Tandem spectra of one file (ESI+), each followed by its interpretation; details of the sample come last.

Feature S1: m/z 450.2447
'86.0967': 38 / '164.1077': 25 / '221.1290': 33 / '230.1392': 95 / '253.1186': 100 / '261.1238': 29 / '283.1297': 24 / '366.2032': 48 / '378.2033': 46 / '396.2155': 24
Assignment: Likely magnesium adduct ion: MgC18H39N4O5Cl+. A better scan would help confirm this. RT = 2.4 min

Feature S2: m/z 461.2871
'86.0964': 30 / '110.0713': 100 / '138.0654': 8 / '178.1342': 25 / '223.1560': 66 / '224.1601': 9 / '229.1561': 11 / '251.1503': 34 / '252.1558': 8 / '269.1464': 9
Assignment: By mass alone: 138.0654 C6H8N3O+, 86.0964 C5H12N+. Often a marker: 86.0964 (leucine or isoleucine immonium); isomers are possible. RT = 2.5 min

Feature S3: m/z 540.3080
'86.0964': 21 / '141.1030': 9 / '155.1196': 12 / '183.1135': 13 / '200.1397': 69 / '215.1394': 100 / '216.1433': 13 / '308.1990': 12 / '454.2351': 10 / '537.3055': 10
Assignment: By mass alone: 141.1030 C7H13N2O+, 86.0964 C5H12N+. Often a marker: 86.0964 (leucine or isoleucine immonium); isomers are possible. RT = 2.6 min

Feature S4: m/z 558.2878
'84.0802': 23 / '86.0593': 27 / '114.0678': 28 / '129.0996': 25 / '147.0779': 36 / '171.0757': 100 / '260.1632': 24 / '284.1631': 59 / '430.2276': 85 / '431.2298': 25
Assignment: Likely formula C23H39N7O9 ([M+H]+, ion C23H40N7O9+). Likely class: Carboxylic acids and derivatives. A better scan would help confirm this. RT = 2.2 min.
Peak formulas, by exact mass: 84.0802 C5H10N+; 86.0593 C4H8NO+; 171.0757 C7H11N2O3+

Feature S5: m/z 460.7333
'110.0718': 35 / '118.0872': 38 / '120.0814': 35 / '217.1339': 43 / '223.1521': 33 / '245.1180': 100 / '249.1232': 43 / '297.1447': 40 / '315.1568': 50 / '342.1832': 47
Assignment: By mass alone: 120.0814 C8H10N+, 118.0872 C5H12NO2+. Often a marker: 120.0814 (phenylalanine immonium); isomers are possible. RT = 2.7 min

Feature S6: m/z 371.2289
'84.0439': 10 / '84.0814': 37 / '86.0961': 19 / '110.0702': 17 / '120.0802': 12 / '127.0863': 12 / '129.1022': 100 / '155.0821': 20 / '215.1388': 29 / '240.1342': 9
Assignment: Tentative composition C17H31N4O5+. RT = 2.3 min.
Peak formulas, by exact mass: 84.0439 C4H6NO+; 84.0814 C5H10N+; 86.0961 C5H12N+; 120.0802 C8H10N+; 127.0863 C6H11N2O+; 129.1022 C6H13N2O+; 155.0821 C7H11N2O2+; 215.1388 C10H19N2O3+; 240.1342 C11H18N3O3+

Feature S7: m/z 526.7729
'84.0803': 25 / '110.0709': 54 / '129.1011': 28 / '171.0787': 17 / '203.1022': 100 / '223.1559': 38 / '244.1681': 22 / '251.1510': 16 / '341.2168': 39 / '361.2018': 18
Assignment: By mass alone: 110.0709 C5H8N3+, 84.0803 C5H10N+. Often a marker: 110.0709 (histidine immonium), 84.0803 (lysine or pipecolate immonium); isomers are possible. RT = 2.2 min

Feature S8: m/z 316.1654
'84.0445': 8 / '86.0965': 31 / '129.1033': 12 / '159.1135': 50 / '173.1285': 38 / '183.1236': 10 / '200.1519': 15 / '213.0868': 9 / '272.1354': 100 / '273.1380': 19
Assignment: By mass alone: 86.0965 C5H12N+, 84.0445 C4H6NO+. Often a marker: 86.0965 (leucine or isoleucine immonium); isomers are possible. RT = 2.4 min

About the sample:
Sample origin: Bifidobacterium breve
Acquired on: maXis
Strain: Bifidobacterium breve EX336960VC18
Medium: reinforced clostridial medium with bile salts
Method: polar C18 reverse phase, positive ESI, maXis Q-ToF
Material: bacterial culture
Extract: methanol
Time: 72 h anaerobic incubation
Dataset: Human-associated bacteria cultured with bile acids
